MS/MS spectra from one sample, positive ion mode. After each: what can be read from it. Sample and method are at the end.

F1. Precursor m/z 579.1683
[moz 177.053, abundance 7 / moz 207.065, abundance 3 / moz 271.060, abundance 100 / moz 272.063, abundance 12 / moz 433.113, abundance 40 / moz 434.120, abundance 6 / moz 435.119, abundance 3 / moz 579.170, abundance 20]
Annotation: Tentatively Isorhoifolin, CC1OC(OCC2OC(Oc3cc(O)c4c(=O)cc(-c5ccc(O)cc5)oc4c3)C(O)C(O)C2O)C(O)C(O)C1O or a related isomer (C27H30O14, [M+H]+). tR 2.7 min.
Structure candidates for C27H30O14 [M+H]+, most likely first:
- Isorhoifolin, CC1OC(OCC2OC(Oc3cc(O)c4c(=O)cc(-c5ccc(O)cc5)oc4c3)C(O)C(O)C2O)C(O)C(O)C1O, p=68%
- other, p=32%
Assigned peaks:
- m/z 177.053 C10H9O3+
- m/z 271.060 C15H11O5+
- m/z 433.113 C21H21O10+
- m/z 579.170 C27H31O14+ precursor

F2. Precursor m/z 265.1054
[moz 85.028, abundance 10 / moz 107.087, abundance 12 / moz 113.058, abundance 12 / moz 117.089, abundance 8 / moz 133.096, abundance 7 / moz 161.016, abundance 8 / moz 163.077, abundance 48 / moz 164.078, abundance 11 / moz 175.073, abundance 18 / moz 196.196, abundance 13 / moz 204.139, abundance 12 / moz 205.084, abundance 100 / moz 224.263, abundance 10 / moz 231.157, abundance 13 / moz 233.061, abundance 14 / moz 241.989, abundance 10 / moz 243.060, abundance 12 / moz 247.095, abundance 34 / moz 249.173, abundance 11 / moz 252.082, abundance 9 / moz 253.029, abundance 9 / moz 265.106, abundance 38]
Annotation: Ion formula probably C14H17O5+. Possibly formed in the source. tR 2.3 min.
Assigned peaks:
- m/z 85.028 C4H5O2+
- m/z 113.058 C6H9O2+
- m/z 117.089 C6H13O2+
- m/z 175.073 C11H11O2+
- m/z 205.084 C12H13O3+
- m/z 247.095 C14H15O4+
- m/z 265.106 C14H17O5+ precursor

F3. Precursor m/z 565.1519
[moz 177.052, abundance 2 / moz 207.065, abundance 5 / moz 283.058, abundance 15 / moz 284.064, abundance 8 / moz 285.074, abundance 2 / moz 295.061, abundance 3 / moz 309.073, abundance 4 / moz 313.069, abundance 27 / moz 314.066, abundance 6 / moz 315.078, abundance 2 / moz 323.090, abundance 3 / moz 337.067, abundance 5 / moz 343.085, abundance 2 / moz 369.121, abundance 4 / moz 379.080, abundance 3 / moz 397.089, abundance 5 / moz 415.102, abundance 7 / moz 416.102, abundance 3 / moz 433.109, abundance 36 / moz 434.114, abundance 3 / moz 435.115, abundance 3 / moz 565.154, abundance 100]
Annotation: Tentatively O=c1cc(-c2ccc(O)cc2)oc2c(C3OC(CO)C(O)C(O)C3OC3OC(CO)C(O)C3O)c(O)cc(O)c12 or a related isomer (C26H28O14, [M+H]+). tR 2.3 min.
Structure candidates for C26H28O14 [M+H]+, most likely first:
- Isovitexin 2''-O-arabinoside, O=c1cc(-c2ccc(O)cc2)oc2cc(O)c(C3OC(CO)C(O)C(O)C3OC3OCC(O)C(O)C3O)c(O)c12, p=10%
- O=c1cc(-c2ccc(O)cc2)oc2c(C3OC(CO)C(O)C(O)C3OC3OCC(O)C(O)C3O)c(O)cc(O)c12, p=6%
- O=c1cc(-c2ccc(O)cc2)oc2c(C3OC(CO)C(O)C(O)C3OC3OC(CO)C(O)C3O)c(O)cc(O)c12, p=4%
- other, p=80%
Assigned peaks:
- m/z 207.065 C11H11O4+
- m/z 283.058 C16H11O5+
- m/z 285.074 C16H13O5+
- m/z 295.061 C17H11O5+
- m/z 309.073 C18H13O5+
- m/z 313.069 C17H13O6+
- m/z 323.090 C19H15O5+
- m/z 337.067 C19H13O6+
- m/z 343.085 C11H19O12+
- m/z 397.089 C21H17O8+
- m/z 415.102 C21H19O9+
- m/z 433.109 C21H21O10+
- m/z 565.154 C26H29O14+ precursor

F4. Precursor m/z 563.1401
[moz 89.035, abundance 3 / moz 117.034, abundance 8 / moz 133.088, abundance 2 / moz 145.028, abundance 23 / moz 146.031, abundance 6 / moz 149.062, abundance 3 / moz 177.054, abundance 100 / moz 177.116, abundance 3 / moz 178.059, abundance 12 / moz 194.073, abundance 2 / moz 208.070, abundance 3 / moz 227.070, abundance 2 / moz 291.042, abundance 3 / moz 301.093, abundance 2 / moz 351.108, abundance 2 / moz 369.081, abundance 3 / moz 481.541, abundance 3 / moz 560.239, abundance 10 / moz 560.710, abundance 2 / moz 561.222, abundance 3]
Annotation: Ion formula probably C26H27O14+. tR 2.4 min.
Structure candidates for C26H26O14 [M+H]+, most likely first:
- COc1cc(C=CC(=O)OC(C(=O)O)C(O)C(OC(=O)C=Cc2ccc(O)c(OC)c2)C(O)C(=O)O)ccc1O, p=26%
- COc1cc(C=CC(=O)OC(C(=O)O)C(O)C(O)C(OC(=O)C=Cc2ccc(O)c(OC)c2)C(=O)O)ccc1O (in silico), p=9%
- other, p=65%
Assigned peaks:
- m/z 117.034 C8H5O+
- m/z 145.028 C9H5O2+
- m/z 177.054 C10H9O3+

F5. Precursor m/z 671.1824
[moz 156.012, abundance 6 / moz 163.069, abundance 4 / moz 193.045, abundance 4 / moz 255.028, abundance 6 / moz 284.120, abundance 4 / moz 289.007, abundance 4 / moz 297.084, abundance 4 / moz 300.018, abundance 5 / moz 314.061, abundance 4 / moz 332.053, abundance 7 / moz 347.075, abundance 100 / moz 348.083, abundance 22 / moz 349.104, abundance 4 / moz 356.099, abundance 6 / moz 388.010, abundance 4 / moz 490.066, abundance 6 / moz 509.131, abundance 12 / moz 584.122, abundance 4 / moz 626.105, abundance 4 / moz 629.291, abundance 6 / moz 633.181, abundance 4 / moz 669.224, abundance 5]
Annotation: C29H35O18+; most likely C29H34O18 as [M+H]+. No structure assigned. Class: Flavonoids. tR 2.3 min.
Assigned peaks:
- m/z 347.075 C17H15O8+
- m/z 349.104 C21H17O5+

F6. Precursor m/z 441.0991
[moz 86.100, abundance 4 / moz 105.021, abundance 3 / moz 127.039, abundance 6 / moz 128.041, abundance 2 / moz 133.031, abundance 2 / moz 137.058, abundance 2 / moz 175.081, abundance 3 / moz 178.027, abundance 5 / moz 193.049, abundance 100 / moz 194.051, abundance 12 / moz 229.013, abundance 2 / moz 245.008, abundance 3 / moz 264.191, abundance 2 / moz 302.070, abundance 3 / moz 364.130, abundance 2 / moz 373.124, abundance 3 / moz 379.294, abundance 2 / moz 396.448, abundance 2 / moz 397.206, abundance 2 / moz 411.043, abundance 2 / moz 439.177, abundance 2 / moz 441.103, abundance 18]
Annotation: Ion formula probably C19H21O12+. This scan alone may not settle the call. tR 2.1 min.
Assigned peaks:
- m/z 127.039 C6H7O3+
- m/z 193.049 C10H9O4+
- m/z 441.103 C19H21O12+ precursor

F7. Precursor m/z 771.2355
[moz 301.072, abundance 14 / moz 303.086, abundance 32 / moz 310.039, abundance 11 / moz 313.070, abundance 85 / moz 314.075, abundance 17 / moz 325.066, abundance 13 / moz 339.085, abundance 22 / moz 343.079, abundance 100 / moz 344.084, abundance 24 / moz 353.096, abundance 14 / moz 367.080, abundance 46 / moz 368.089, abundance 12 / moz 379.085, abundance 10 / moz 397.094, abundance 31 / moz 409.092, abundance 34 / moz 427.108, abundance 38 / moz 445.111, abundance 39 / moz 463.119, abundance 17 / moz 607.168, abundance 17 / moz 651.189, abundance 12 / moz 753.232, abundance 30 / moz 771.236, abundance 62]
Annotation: Tentatively 7-O-[alpha-rhamnosyl-(1->2)-glucosyl]isoscoparin, COc1cc(-c2cc(=O)c3c(O)c(C4OC(CO)C(O)C(O)C4O)c(OC4OC(CO)C(O)C(O)C4OC4OC(C)C(O)C(O)C4O)cc3o2)ccc1O or a related isomer (C34H42O20, [M+H]+). Class: Flavonoids. tR 2.2 min.
Assigned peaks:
- m/z 301.072 C16H13O6+
- m/z 303.086 C16H15O6+
- m/z 313.070 C17H13O6+
- m/z 339.085 C19H15O6+
- m/z 343.079 C18H15O7+
- m/z 367.080 C20H15O7+
- m/z 379.085 C14H19O12+
- m/z 397.094 C14H21O13+
- m/z 409.092 C22H17O8+
- m/z 427.108 C15H23O14+
- m/z 445.111 C22H21O10+
- m/z 463.119 C22H23O11+
- m/z 651.189 C30H35O16+
- m/z 771.236 C34H43O20+ precursor

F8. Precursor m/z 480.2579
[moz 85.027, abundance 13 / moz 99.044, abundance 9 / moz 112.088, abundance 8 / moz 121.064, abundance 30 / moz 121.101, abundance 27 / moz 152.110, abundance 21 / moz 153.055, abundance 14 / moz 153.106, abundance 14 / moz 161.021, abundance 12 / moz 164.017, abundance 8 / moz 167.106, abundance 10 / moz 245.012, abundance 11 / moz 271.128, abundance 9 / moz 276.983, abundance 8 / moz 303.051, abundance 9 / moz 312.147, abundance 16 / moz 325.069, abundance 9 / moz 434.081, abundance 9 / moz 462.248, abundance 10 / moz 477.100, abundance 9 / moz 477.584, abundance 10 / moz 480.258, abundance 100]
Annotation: Composition C25H38NO8+; not identified further. This scan alone may not settle the call. tR 2.5 min.

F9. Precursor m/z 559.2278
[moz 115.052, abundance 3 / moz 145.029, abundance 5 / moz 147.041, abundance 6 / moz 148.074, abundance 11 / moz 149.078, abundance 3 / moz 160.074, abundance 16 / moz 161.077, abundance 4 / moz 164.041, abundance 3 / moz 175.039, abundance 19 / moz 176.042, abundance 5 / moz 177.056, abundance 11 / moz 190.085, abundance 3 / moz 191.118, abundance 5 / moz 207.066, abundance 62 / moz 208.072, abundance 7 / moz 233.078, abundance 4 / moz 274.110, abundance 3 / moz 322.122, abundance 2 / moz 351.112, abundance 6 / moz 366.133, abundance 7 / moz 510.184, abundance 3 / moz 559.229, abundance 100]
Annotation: C28H35N2O10+; most likely C28H34N2O10 as [M+H]+. No structure assigned. tR 2.4 min.
Structure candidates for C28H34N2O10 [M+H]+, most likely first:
- CNCCc1c[nH]c2ccc(OC3OC(COC(=O)C=Cc4cc(OC)c(O)c(OC)c4)C(O)C(O)C3O)cc12 (in silico), p=16%
- other, p=84%
Assigned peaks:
- m/z 145.029 C9H5O2+
- m/z 147.041 C4H7N2O4+
- m/z 148.074 C9H10NO+
- m/z 160.074 C10H10NO+
- m/z 175.039 C10H7O3+
- m/z 190.085 C11H12NO2+
- m/z 191.118 C11H15N2O+
- m/z 207.066 C11H11O4+
- m/z 274.110 C8H20NO9+
- m/z 366.133 C21H20NO5+
- m/z 559.229 C28H35N2O10+ precursor

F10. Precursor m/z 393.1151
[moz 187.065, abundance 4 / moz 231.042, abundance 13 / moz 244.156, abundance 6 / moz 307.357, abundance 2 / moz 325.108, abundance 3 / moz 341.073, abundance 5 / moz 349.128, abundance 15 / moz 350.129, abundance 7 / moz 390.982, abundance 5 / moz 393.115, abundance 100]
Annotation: Ion formula probably C17H22NaO9+. This ion alone may not settle the call. tR 2.6 min.

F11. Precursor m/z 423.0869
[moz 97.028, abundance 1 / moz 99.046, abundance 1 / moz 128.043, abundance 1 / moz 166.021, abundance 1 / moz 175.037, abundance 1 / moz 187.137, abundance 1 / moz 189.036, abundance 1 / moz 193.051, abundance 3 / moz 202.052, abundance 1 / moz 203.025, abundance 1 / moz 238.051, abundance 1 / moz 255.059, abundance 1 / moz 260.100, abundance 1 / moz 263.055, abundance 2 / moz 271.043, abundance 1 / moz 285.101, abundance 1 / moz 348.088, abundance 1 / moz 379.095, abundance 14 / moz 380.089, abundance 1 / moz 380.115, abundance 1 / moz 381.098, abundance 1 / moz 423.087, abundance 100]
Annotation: Ion formula probably C17H20NaO11+. This scan alone may not settle the call. tR 2.5 min.

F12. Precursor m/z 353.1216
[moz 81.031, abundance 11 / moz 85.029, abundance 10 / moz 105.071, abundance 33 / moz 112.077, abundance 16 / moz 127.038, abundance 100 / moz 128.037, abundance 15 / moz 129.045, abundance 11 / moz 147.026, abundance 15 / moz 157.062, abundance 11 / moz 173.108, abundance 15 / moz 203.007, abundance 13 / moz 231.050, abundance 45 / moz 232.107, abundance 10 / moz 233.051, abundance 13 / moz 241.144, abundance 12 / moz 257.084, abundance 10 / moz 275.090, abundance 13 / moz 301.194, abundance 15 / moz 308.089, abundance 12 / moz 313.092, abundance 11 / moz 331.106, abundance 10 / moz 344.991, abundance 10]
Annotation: Ion formula probably C17H21O8+. This scan alone may not settle the call. tR 2.6 min.

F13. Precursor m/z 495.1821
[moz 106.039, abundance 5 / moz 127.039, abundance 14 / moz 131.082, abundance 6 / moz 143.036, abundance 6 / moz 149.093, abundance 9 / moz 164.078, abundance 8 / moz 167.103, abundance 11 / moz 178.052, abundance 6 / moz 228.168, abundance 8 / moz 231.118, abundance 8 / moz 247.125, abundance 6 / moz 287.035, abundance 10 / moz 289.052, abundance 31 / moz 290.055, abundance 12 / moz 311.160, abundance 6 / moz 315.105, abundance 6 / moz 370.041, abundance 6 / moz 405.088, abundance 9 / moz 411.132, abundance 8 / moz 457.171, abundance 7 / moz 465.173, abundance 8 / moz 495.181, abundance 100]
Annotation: Ion formula probably C24H31O11+. This scan alone may not settle the call. tR 2.2 min.

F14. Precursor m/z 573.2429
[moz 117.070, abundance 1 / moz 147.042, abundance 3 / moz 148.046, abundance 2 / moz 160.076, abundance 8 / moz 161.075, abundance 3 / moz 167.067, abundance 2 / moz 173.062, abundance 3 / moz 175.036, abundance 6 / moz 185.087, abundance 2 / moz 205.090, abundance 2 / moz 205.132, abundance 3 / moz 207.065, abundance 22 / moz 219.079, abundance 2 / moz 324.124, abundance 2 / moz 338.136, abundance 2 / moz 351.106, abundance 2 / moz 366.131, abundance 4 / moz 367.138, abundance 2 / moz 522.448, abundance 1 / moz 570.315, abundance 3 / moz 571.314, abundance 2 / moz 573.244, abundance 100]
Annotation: Ion formula probably C29H37N2O10+. tR 2.4 min.
Assigned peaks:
- m/z 117.070 C9H9+
- m/z 147.042 C9H7O2+
- m/z 160.076 C10H10NO+
- m/z 167.067 C4H11N2O5+
- m/z 175.036 C5H7N2O5+
- m/z 205.132 C12H17N2O+
- m/z 207.065 C11H11O4+
- m/z 219.079 C16H11O+
- m/z 324.124 C19H18NO4+
- m/z 338.136 C20H20NO4+
- m/z 351.106 C17H19O8+
- m/z 366.131 C21H20NO5+
- m/z 367.138 C18H23O8+
- m/z 573.244 C29H37N2O10+ precursor

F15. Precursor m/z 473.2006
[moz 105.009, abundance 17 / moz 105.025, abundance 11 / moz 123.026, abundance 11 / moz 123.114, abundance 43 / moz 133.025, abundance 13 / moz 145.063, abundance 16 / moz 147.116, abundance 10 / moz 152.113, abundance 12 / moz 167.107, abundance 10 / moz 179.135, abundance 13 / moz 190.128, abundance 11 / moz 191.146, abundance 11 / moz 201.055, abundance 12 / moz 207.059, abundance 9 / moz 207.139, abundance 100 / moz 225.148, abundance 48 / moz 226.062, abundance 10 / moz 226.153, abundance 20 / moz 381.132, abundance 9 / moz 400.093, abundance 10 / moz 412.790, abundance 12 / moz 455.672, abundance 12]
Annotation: Ion formula probably C22H33O11+. tR 2.2 min.
Assigned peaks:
- m/z 145.063 C10H9O+
- m/z 147.116 C11H15+
- m/z 167.107 C10H15O2+
- m/z 201.055 C12H9O3+
- m/z 207.139 C13H19O2+
- m/z 225.148 C13H21O3+

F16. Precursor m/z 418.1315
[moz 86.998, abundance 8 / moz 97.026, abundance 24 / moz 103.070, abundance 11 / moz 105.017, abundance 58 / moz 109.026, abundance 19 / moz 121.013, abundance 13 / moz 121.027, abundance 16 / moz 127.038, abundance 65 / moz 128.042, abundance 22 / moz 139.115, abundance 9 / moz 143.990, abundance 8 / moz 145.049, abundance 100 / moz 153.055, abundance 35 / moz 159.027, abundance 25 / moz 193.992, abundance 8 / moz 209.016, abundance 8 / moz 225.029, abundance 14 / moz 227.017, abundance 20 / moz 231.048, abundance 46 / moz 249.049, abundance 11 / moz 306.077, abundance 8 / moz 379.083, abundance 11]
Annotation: C17H24NO11+; most likely C17H20O11 as [M+NH4]+. No structure assigned. This scan alone may not settle the call. tR 2.5 min.
Assigned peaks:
- m/z 97.026 C5H5O2+
- m/z 105.017 C3H5O4+
- m/z 121.013 C3H5O5+
- m/z 121.027 C7H5O2+
- m/z 127.038 C6H7O3+
- m/z 145.049 C6H9O4+
- m/z 153.055 C8H9O3+
- m/z 159.027 C6H7O5+
- m/z 193.992 C4H4NO8+
- m/z 227.017 C9H7O7+
- m/z 231.048 C9H11O7+

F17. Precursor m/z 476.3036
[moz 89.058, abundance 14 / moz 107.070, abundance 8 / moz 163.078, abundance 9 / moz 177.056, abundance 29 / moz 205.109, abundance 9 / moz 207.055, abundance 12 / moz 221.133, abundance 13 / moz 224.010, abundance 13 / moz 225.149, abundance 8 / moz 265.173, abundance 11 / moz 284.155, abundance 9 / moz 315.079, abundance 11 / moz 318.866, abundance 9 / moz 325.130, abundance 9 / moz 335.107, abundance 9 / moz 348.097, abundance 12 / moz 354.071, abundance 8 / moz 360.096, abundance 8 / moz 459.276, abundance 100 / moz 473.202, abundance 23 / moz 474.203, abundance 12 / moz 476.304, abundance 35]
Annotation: Likely decaethylene glycol, OCCOCCOCCOCCOCCOCCOCCOCCOCCOCCO (C20H42O11, [M+NH4]+). This scan alone may not settle the call. tR 2.1 min.
Structure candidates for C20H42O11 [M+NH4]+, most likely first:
- decaethylene glycol, OCCOCCOCCOCCOCCOCCOCCOCCOCCOCCO, p=78%
- other, p=22%
Assigned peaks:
- m/z 89.058 C4H9O2+
- m/z 107.070 C4H11O3+
- m/z 221.133 C17H17+
- m/z 225.149 C13H21O3+
- m/z 459.276 C20H43O11+
- m/z 476.304 C20H46NO11+ precursor

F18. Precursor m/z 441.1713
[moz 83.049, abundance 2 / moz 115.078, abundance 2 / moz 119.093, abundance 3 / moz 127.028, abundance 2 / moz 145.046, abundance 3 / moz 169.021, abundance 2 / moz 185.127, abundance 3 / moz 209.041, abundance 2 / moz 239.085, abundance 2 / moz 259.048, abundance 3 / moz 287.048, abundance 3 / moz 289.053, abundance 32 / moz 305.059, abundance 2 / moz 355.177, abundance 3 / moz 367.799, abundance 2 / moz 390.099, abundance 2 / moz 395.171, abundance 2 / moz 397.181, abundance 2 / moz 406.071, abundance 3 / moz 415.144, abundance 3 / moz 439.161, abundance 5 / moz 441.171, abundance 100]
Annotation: Ion formula probably C19H30NaO10+. This scan alone may not settle the call. tR 2.7 min.
Assigned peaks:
- m/z 83.049 C5H7O+
- m/z 145.046 C4H10NaO4+
- m/z 209.041 C8H10NaO5+
- m/z 239.085 C19H11+
- m/z 355.177 C18H27O7+
- m/z 397.181 C18H30NaO8+
- m/z 441.171 C19H30NaO10+ precursor

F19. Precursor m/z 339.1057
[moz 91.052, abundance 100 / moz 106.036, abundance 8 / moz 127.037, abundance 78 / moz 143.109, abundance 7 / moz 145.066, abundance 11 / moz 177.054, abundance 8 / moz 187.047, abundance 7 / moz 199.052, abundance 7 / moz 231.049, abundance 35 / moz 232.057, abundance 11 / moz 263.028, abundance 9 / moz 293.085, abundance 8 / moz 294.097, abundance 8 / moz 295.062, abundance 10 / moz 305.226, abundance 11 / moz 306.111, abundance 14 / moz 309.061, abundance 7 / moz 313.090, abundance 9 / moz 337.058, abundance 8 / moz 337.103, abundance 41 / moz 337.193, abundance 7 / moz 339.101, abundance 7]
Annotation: Ion formula probably C16H19O8+. This scan alone may not settle the call. Much of the strong signal is not assigned to this ion. tR 2.2 min.

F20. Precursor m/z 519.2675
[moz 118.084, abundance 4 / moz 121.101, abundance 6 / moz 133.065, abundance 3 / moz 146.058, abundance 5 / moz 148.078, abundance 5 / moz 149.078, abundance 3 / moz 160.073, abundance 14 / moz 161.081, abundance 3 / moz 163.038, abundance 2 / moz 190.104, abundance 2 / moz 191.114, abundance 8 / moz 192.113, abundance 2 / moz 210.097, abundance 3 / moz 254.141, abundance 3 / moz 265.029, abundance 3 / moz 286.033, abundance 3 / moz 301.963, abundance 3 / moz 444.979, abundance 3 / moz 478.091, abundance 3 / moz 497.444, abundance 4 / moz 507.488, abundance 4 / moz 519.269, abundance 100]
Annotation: C27H39N2O8+; most likely C27H38N2O8 as [M+H]+. No structure assigned. This scan alone may not settle the call. tR 2.6 min.
Assigned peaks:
- m/z 121.101 C9H13+
- m/z 133.065 C9H9O+
- m/z 146.058 C9H8NO+
- m/z 161.081 C7H13O4+
- m/z 163.038 C9H7O3+
- m/z 210.097 C7H16NO6+
- m/z 519.269 C27H39N2O8+ precursor

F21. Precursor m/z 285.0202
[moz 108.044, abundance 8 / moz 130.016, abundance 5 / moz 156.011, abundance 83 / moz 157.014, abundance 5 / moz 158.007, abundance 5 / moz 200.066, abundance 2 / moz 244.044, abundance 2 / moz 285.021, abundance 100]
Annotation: Likely Sulfachloropyridazine, Nc1ccc(S(=O)(=O)Nc2ccc(Cl)nn2)cc1 (C10H9ClN4O2S, [M+H]+). Class: Benzene and substituted derivatives. tR 2.3 min.
Structure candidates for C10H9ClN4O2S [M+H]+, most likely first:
- Sulfachloropyridazine, Nc1ccc(S(=O)(=O)Nc2ccc(Cl)nn2)cc1, p=86%
- Sulfaclozine, Nc1ccc(S(=O)(=O)Nc2cncc(Cl)n2)cc1, p=4%
- other, p=10%
Assigned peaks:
- m/z 108.044 C6H6NO+
- m/z 130.016 C4H5ClN3+
- m/z 156.011 C6H6NO2S+
- m/z 285.021 C10H10ClN4O2S+ precursor

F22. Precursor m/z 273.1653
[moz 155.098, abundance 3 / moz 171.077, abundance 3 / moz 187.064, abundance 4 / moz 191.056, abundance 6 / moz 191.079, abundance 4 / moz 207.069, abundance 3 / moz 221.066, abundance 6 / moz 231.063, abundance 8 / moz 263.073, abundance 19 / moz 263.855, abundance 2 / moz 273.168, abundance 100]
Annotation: Composition C12H26NaO5+; not identified further. This ion alone may not settle the call. tR 2.4 min.

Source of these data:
Organism or sample type: Citrus sinensis
Acquired on: maXis 4G
Sample: material: leaf; extract: ethanol (100%)
Project: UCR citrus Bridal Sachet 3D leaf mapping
